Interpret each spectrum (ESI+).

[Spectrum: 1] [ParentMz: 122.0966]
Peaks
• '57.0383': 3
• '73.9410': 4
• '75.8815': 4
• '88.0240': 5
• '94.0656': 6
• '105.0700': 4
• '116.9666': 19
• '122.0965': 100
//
Best ion formula, uncertain: C8H12N+. RT = 892 s

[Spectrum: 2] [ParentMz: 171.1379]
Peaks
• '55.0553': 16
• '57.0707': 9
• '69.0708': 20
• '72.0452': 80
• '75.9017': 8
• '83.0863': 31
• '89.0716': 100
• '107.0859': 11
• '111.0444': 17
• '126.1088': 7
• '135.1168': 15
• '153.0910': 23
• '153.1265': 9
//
Ion formula C10H19O2+; adduct and structure open. This scan alone may not settle the call. RT = 895 s

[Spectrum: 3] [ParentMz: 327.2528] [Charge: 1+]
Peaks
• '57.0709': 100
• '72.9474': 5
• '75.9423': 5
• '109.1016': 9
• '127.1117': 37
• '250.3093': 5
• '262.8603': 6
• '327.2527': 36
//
Best ion formula, uncertain: C19H35O4+. RT = 896 s.
Annotated peaks: 327.2527: C19H35O4+ (precursor); 127.1117: C8H15O+; 109.1016: C8H13+; 57.0709: C4H9+

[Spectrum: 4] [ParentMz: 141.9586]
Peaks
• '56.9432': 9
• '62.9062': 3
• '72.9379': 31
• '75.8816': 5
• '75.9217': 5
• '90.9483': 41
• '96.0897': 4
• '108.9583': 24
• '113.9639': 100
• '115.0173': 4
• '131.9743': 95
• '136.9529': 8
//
Likely inorganic or metal-containing ion. Estimated probability 0.80. RT = 897 s

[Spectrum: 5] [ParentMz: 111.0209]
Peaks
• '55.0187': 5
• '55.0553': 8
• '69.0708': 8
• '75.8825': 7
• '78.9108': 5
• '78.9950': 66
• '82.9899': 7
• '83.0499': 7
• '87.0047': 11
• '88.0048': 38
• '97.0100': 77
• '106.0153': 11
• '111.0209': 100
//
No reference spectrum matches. No confident formula. Losses from the precursor: CH4O to 78.9950. RT = 897 s

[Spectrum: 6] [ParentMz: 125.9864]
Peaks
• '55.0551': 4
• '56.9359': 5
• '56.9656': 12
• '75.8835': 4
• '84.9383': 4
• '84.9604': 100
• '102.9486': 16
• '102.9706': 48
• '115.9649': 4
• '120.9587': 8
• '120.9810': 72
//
Likely inorganic or metal-containing ion. Estimated probability 0.80. RT = 897 s

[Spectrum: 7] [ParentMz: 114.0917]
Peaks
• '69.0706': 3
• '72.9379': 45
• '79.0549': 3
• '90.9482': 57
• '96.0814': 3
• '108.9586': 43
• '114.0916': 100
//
Best ion formula, uncertain: C6H12NO+. Some main peaks are unassigned, so the spectrum may be mixed. RT = 898 s

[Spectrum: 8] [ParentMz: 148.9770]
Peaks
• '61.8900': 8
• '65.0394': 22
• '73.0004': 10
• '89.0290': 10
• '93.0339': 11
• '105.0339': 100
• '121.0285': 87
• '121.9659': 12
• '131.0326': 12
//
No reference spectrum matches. No confident formula. Losses from the precursor: HCN to 121.9659. RT = 899 s

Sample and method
Instrument: Q Exactive
Study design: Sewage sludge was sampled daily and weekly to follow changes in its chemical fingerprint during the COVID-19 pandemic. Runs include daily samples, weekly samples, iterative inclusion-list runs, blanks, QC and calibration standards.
Material: sewage sludge
Method: iterative inclusion list acquisition
Study: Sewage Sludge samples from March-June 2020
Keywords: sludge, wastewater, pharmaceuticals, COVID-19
